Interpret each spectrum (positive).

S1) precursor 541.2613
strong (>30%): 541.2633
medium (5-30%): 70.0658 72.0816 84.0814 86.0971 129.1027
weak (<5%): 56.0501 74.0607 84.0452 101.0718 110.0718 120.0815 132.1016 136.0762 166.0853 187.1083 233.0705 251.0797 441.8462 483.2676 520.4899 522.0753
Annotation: Fragments with one fitting formula: 136.0762 C8H10NO+, 129.1027 C6H13N2O+, 120.0815 C8H10N+, 110.0718 C5H8N3+, 101.0718 C4H9N2O+, 86.0971 C5H12N+, 84.0814 C5H10N+, 84.0452 C4H6NO+, 74.0607 C3H8NO+, 72.0816 C4H10N+, 70.0658 C4H8N+, 56.0501 C3H6N+. No formula scored well. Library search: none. Retention 2.7 min.

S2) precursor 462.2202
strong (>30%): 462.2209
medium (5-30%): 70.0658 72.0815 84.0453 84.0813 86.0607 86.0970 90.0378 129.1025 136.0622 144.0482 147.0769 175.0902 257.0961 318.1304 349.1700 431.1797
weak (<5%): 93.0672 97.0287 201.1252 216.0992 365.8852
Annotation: Neutral losses: CH5N to 431.1797. Fragments with one fitting formula: 147.0769 C5H11N2O3+, 136.0622 C5H6N5+, 129.1025 C6H13N2O+, 97.0287 C5H5O2+, 86.0970 C5H12N+, 86.0607 C4H8NO+, 84.0813 C5H10N+, 72.0815 C4H10N+, 70.0658 C4H8N+. No formula scored well. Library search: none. Retention 0.4 min.

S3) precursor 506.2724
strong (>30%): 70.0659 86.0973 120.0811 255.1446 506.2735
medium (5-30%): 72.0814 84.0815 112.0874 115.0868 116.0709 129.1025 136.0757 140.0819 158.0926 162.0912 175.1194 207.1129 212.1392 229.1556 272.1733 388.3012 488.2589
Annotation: Tentative composition C23H36N7O6+. (p = 0.54). Retention 2.5 min.
Annotated peaks: 70.0659: C4H8N+; 72.0814: C4H10N+; 84.0815: C5H10N+; 86.0973: C5H12N+; 112.0874: C5H10N3+; 115.0868: C5H11N2O+; 116.0709: C5H10NO2+; 120.0811: C8H10N+; 129.1025: C6H13N2O+; 136.0757: C8H10NO+; 140.0819: C6H10N3O+; 158.0926: C6H12N3O2+; 162.0912: C10H12NO+; 175.1194: C6H15N4O2+; 207.1129: C11H15N2O2+; 212.1392: C10H18N3O2+; 229.1556: C11H21N2O3+; 255.1446: C9H17N7O2+•; 272.1733: C11H22N5O3+; 506.2735: C23H36N7O6+ precursor

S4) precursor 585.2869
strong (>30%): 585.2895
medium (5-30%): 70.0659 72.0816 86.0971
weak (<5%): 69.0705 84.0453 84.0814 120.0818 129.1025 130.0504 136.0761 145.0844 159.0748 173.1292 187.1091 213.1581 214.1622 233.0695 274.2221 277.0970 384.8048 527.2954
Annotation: Fragments with one fitting formula: 173.1292 C8H17N2O2+, 136.0761 C8H10NO+, 130.0504 C5H8NO3+, 129.1025 C6H13N2O+, 86.0971 C5H12N+, 84.0814 C5H10N+, 72.0816 C4H10N+, 70.0659 C4H8N+, 69.0705 C5H9+. No formula scored well. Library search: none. Retention 2.7 min.

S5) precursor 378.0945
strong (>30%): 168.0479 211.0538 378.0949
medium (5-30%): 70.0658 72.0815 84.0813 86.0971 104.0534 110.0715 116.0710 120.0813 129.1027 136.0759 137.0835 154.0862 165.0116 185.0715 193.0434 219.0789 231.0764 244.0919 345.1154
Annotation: Tentative composition C17H20N3O3S2+. (p = 0.66). Retention 2.4 min.
Annotated peaks: 70.0658: C4H8N+; 72.0815: C4H10N+; 84.0813: C5H10N+; 86.0971: C5H12N+; 104.0534: C4H10NS+; 110.0715: C5H8N3+; 116.0710: C5H10NO2+; 120.0813: C8H10N+; 129.1027: C6H13N2O+; 136.0759: C8H10NO+; 137.0835: C8H11NO+•; 154.0862: C8H12NO2+; 165.0116: C7H5N2OS+; 168.0479: C8H10NOS+; 185.0715: C11H9N2O+ (loss of C6H11NO2S2); 193.0434: C9H9N2OS+ (loss of C8H11NO2S); 211.0538: C9H11N2O2S+ (loss of C8H9NOS); 231.0764: C12H11N2O3+ (loss of C5H9NS2); 345.1154: C17H19N3O3S+•; 378.0949: C17H20N3O3S2+ precursor

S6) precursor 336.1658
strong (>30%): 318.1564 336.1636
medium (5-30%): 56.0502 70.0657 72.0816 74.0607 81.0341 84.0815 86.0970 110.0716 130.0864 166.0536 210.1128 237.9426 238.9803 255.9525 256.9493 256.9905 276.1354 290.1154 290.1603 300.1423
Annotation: Neutral losses: H2O to 318.1564, CH2O2 to 290.1603. Fragments with one fitting formula: 130.0864 C6H12NO2+, 110.0716 C5H8N3+, 86.0970 C5H12N+, 84.0815 C5H10N+, 81.0341 C5H5O+, 74.0607 C3H8NO+, 72.0816 C4H10N+, 70.0657 C4H8N+, 56.0502 C3H6N+. No formula scored well. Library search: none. Retention 0.4 min.

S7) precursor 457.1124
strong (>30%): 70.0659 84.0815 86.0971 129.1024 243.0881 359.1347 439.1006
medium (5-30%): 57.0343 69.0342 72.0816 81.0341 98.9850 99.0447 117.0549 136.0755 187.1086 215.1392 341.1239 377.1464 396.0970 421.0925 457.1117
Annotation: [M+H]+ of C17H21N4O9P, probably flavin mononucleotide, Cc1cc2nc3c(O)nc(=O)nc-3n(CC(O)C(O)C(O)COP(=O)(O)O)c2cc1C. (p = 0.86). Retention 2.1 min.
Possible structures for C17H21N4O9P [M+H]+ (probability): 0.86 flavin mononucleotide, Cc1cc2nc3c(O)nc(=O)nc-3n(CC(O)C(O)C(O)COP(=O)(O)O)c2cc1C; 0.04 Cc1cc2nc3c(=O)[nH]c(=O)nc-3n(CC(O)C(OP(=O)(O)O)C(O)CO)c2cc1C; 0.10 not listed
Annotated peaks: 57.0343: C3H5O+; 69.0342: C4H5O+; 70.0659: C4H8N+; 72.0816: C4H10N+; 81.0341: C5H5O+; 84.0815: C5H10N+; 86.0971: C5H12N+; 99.0447: C5H7O2+; 117.0549: C5H9O3+; 129.1024: C6H13N2O+; 136.0755: C8H10NO+; 187.1086: C8H15N2O3+; 243.0881: C12H11N4O2+; 359.1347: C17H19N4O5+ (loss of H3PO4); 377.1464: C17H21N4O6+ (loss of HPO3); 396.0970: C16H19N3O7P+ (loss of CH3NO2); 421.0925: C17H18N4O7P+ (loss of 2 H2O); 457.1117: C17H22N4O9P+ precursor

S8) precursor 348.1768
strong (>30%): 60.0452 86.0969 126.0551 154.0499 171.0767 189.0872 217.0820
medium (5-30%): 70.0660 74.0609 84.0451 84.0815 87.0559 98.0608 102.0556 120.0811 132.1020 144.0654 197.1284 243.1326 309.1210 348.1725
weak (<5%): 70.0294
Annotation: [M+H]+ of C14H25N3O7; a weak lead is Ser-Glu-Ile, CCC(C)C(NC(=O)C(CCC(=O)O)NC(=O)C(N)CO)C(=O)O or something close to it. (p = 0.52). Retention 0.8 min.
Possible structures for C14H25N3O7 [M+H]+ (probability): 0.24 Ser-Glu-Leu, CC(C)CC(NC(=O)C(CCC(=O)O)NC(=O)C(N)CO)C(=O)O; 0.07 Ser-Glu-Ile, CCC(C)C(NC(=O)C(CCC(=O)O)NC(=O)C(N)CO)C(=O)O; 0.69 not listed
Annotated peaks: 60.0452: C2H6NO+; 70.0294: C3H4NO+; 70.0660: C4H8N+; 74.0609: C3H8NO+; 84.0451: C4H6NO+; 84.0815: C5H10N+; 86.0969: C5H12N+; 87.0559: C3H7N2O+; 98.0608: C5H8NO+; 102.0556: C4H8NO2+; 120.0811: C8H10N+; 126.0551: C6H8NO2+; 132.1020: C6H14NO2+; 144.0654: C6H10NO3+; 154.0499: C7H8NO3+ (loss of C7H18N2O4); 171.0767: C7H11N2O3+ (loss of C7H15NO4); 189.0872: C7H13N2O4+ (loss of C7H13NO3); 197.1284: C10H17N2O2+ (loss of C4H9NO5); 217.0820: C8H13N2O5+ (loss of C6H13NO2)

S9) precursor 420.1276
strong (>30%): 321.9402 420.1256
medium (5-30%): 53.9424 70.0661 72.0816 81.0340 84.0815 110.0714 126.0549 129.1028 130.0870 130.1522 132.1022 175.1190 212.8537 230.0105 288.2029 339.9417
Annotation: Fragments with one fitting formula: 132.1022 C6H14NO2+, 130.0870 C6H12NO2+, 129.1028 C6H13N2O+, 110.0714 C5H8N3+, 84.0815 C5H10N+, 81.0340 C5H5O+. No formula scored well. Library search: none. Retention 0.3 min.

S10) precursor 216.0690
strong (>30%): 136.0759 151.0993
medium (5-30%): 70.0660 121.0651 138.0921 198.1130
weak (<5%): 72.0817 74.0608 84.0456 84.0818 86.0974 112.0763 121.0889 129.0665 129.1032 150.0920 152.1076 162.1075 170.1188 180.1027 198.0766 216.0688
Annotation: Likely formula C9H13NO3S ([M+H]+, ion C9H14NO3S+). (p = 0.79). Retention 0.7 min.
Possible structures for C9H13NO3S [M+H]+ (probability): 0.10 (4-methoxy-3,5-dimethyl-2-pyridinyl)methanesulfinic acid, COc1c(C)cnc(CS(=O)O)c1C; 0.90 not listed
Annotated peaks: 70.0660: C4H8N+ (loss of C5H6O3S); 72.0817: C4H10N+ (loss of C5H4O3S); 74.0608: C3H8NO+ (loss of C6H6O2S); 84.0818: C5H10N+ (loss of C4H4O3S); 121.0651: C8H9O+ (loss of CH5NO2S); 136.0759: C8H10NO+ (loss of CH4O2S); 138.0921: C8H12NO+ (loss of CH2O2S); 151.0993: C9H13NO+•; 216.0688: C9H14NO3S+ precursor

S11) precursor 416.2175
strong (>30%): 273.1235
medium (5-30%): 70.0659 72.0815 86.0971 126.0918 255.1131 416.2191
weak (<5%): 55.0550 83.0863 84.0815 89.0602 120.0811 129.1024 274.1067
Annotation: Fragments with one fitting formula: 126.0918 C7H12NO+, 86.0971 C5H12N+, 72.0815 C4H10N+, 70.0659 C4H8N+. Tentative formulas, best first: C22H30N3O5+ (87% of fragment height). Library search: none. Retention 2.7 min.

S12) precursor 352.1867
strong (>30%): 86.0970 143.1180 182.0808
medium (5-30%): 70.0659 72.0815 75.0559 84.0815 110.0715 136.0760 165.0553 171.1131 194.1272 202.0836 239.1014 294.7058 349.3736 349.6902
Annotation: [M+H]+ of C17H25N3O5; a weak lead is Gly-Ile-Tyr, CCC(C)C(NC(=O)CN)C(=O)NC(Cc1ccc(O)cc1)C(=O)O or something close to it. (p = 0.51). Retention 1.9 min.
Possible structures for C17H25N3O5 [M+H]+ (probability): 0.07 Gly-Leu-Tyr, CC(C)CC(NC(=O)CN)C(=O)NC(Cc1ccc(O)cc1)C(=O)O; 0.06 Gly-Ile-Tyr, CCC(C)C(NC(=O)CN)C(=O)NC(Cc1ccc(O)cc1)C(=O)O; 0.06 Ile-Gly-Tyr, CCC(C)C(N)C(=O)NCC(=O)NC(Cc1ccc(O)cc1)C(=O)O; 0.05 Leu-Gly-Tyr, CC(C)CC(N)C(=O)NCC(=O)NC(Cc1ccc(O)cc1)C(=O)O; 0.76 not listed
Annotated peaks: 70.0659: C4H8N+; 72.0815: C4H10N+; 75.0559: C2H7N2O+; 84.0815: C5H10N+; 86.0970: C5H12N+; 110.0715: C5H8N3+; 136.0760: C8H10NO+; 143.1180: C7H15N2O+; 165.0553: C9H9O3+ (loss of C8H17N3O2); 171.1131: C8H15N2O2+ (loss of C9H11NO3); 182.0808: C9H12NO3+ (loss of C8H14N2O2); 202.0836: C7H12N3O4+ (loss of C10H14O)

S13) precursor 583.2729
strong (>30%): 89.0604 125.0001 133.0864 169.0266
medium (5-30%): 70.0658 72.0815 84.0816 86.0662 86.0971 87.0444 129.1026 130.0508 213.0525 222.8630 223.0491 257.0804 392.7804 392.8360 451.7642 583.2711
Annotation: Fragments with one fitting formula: 133.0864 C6H13O3+, 130.0508 C5H8NO3+, 129.1026 C6H13N2O+, 89.0604 C4H9O2+, 87.0444 C4H7O2+, 86.0971 C5H12N+, 84.0816 C5H10N+, 72.0815 C4H10N+, 70.0658 C4H8N+. No formula scored well. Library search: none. Retention 2.4 min.

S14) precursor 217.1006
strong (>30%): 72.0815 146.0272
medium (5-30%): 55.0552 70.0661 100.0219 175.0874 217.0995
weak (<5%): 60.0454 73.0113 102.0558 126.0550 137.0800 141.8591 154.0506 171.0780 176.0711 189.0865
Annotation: Likely formula C9H16N2O2S ([M+H]+, ion C9H17N2O2S+). (p = 0.73). Retention 0.8 min.
Annotated peaks: 55.0552: C4H7+ (loss of C5H10N2O2S); 70.0661: C4H8N+ (loss of C5H9NO2S); 72.0815: C4H10N+ (loss of C5H7NO2S); 100.0219: C4H6NS+ (loss of C5H11NO2); 146.0272: C5H8NO2S+ (loss of C4H9N); 217.0995: C9H17N2O2S+ precursor

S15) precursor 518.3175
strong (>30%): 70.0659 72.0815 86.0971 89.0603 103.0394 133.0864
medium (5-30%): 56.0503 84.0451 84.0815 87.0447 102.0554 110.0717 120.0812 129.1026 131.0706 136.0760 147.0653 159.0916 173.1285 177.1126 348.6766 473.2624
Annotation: Fragments with one fitting formula: 159.0916 C10H11N2+, 136.0760 C8H10NO+, 133.0864 C6H13O3+, 131.0706 C6H11O3+, 129.1026 C6H13N2O+, 120.0812 C8H10N+, 110.0717 C5H8N3+, 103.0394 C4H7O3+, 102.0554 C4H8NO2+, 89.0603 C4H9O2+, 87.0447 C4H7O2+, 86.0971 C5H12N+, 84.0815 C5H10N+, 84.0451 C4H6NO+, 72.0815 C4H10N+, 70.0659 C4H8N+, 56.0503 C3H6N+. No formula scored well. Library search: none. Retention 2.6 min.

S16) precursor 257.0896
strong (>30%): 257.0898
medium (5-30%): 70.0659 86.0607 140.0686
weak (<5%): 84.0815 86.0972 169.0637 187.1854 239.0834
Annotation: Tentative composition C12H14N2NaO3+. This ion alone may not settle the call. Retention 0.8 min.

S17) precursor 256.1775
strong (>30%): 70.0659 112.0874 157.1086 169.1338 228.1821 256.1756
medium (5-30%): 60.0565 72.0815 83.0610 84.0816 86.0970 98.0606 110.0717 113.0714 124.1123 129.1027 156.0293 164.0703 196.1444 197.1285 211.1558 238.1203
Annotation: Tentative composition C11H22N5O2+. Class: Carboxylic acids and derivatives. (p = 0.66). Retention 0.6 min.
Annotated peaks: 70.0659: C4H8N+ (loss of C7H14N4O2); 72.0815: C4H10N+ (loss of C7H12N4O2); 83.0610: C4H7N2+ (loss of C7H15N3O2); 84.0816: C5H10N+ (loss of C6H12N4O2); 86.0970: C5H12N+ (loss of C6H10N4O2); 98.0606: C5H8NO+ (loss of C6H14N4O); 110.0717: C5H8N3+ (loss of C6H14N2O2); 112.0874: C5H10N3+ (loss of C6H12N2O2); 113.0714: C5H9N2O+ (loss of C6H13N3O); 124.1123: C8H14N+ (loss of C3H8N4O2); 129.1027: C6H13N2O+ (loss of C5H9N3O); 157.1086: C6H13N4O+ (loss of C5H9NO); 169.1338: C9H17N2O+ (loss of C2H5N3O); 196.1444: C10H18N3O+ (loss of CH4N2O); 197.1285: C10H17N2O2+ (loss of CH5N3); 211.1558: C10H19N4O+ (loss of CH3NO); 228.1821: C10H22N5O+ (loss of CO); 256.1756: C11H22N5O2+ precursor

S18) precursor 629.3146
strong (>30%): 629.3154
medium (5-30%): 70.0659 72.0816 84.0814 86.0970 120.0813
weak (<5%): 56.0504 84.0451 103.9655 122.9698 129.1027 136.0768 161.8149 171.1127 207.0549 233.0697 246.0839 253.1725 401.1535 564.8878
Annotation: Fragments with one fitting formula: 129.1027 C6H13N2O+, 120.0813 C8H10N+, 86.0970 C5H12N+, 84.0814 C5H10N+, 84.0451 C4H6NO+, 72.0816 C4H10N+, 70.0659 C4H8N+. No formula scored well. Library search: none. Retention 2.8 min.

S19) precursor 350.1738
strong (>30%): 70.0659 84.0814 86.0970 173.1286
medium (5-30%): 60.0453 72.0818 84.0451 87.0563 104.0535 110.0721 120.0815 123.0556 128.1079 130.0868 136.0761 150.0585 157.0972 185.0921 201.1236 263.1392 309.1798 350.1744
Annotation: Likely formula C14H27N3O5S ([M+H]+, ion C14H28N3O5S+). Class: Carboxylic acids and derivatives. (p = 0.97). Retention 2.1 min.
Possible structures for C14H27N3O5S [M+H]+ (probability): 0.30 Ser-Ile-Met, CCC(C)C(NC(=O)C(N)CO)C(=O)NC(CCSC)C(=O)O; 0.16 Ser-Leu-Met, CSCCC(NC(=O)C(CC(C)C)NC(=O)C(N)CO)C(=O)O; 0.54 not listed
Annotated peaks: 60.0453: C2H6NO+; 70.0659: C4H8N+; 72.0818: C4H10N+; 84.0451: C4H6NO+; 84.0814: C5H10N+; 86.0970: C5H12N+; 87.0563: C3H7N2O+; 104.0535: C4H10NS+; 110.0721: C5H8N3+; 120.0815: C8H10N+; 123.0556: C6H7N2O+; 128.1079: C7H14NO+; 130.0868: C6H12NO2+; 136.0761: C8H10NO+; 150.0585: C5H12NO2S+; 157.0972: C7H13N2O2+ (loss of C7H15NO3S); 173.1286: C8H17N2O2+ (loss of C6H11NO3S); 185.0921: C8H13N2O3+ (loss of C6H15NO2S); 201.1236: C9H17N2O3+ (loss of C5H11NO2S); 263.1392: C14H19N2O3+ (loss of H9NO2S); 350.1744: C14H28N3O5S+ precursor

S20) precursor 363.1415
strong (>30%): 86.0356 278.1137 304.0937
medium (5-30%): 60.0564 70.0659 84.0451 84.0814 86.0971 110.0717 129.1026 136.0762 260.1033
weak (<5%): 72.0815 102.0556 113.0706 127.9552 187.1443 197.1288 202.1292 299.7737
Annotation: Fragments with one fitting formula: 136.0762 C8H10NO+, 129.1026 C6H13N2O+, 110.0717 C5H8N3+, 86.0971 C5H12N+, 84.0814 C5H10N+, 84.0451 C4H6NO+, 70.0659 C4H8N+. Tentative formulas, best first: C15H19N6O5+ (83% of fragment height). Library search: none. Retention 0.6 min.

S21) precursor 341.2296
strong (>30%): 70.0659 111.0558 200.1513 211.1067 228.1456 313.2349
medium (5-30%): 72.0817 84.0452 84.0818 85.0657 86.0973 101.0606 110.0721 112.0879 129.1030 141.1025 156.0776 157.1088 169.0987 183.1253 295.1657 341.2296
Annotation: Tentative composition C15H29N6O3+. This ion alone may not settle the call. (p = 0.70). Retention 0.6 min.
Annotated peaks: 70.0659: C4H8N+; 72.0817: C4H10N+; 84.0452: C4H6NO+; 84.0818: C5H10N+; 85.0657: C5H9O+; 86.0973: C5H12N+; 101.0606: C5H9O2+; 110.0721: C5H8N3+; 111.0558: C5H7N2O+; 112.0879: C5H10N3+; 129.1030: C6H13N2O+; 141.1025: C7H13N2O+; 156.0776: C6H10N3O2+ (loss of C9H19N3O); 157.1088: C6H13N4O+ (loss of C9H16N2O2); 183.1253: C8H15N4O+ (loss of C7H14N2O2); 200.1513: C8H18N5O+ (loss of C7H11NO2); 211.1067: C8H13N5O2+•; 228.1456: C9H18N5O2+ (loss of C6H11NO); 295.1657: C13H21N5O3+•; 313.2349: C14H29N6O2+ (loss of CO); 341.2296: C15H29N6O3+ precursor

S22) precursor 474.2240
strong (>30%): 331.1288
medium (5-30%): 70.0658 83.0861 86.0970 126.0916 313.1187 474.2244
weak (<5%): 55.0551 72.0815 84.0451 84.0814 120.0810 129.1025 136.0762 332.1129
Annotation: Fragments with one fitting formula: 126.0916 C7H12NO+, 86.0970 C5H12N+, 83.0861 C6H11+, 70.0658 C4H8N+. Tentative formulas, best first: C24H32N3O7+ (94% of fragment height). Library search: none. Retention 2.7 min.

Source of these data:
Organism: Homo sapiens
Acquired on: Q Exactive
This injection: extract: methanol-water (1:1); time: visit T3; material: feces; treatment: anti-inflammatory diet; method: C18 reverse phase, ESI positive, Q Exactive; clinical group: rheumatoid arthritis
Data set: Pilot Anti-inflammatory Diet in Rheumatoid Arthritis Patients with Active Disease
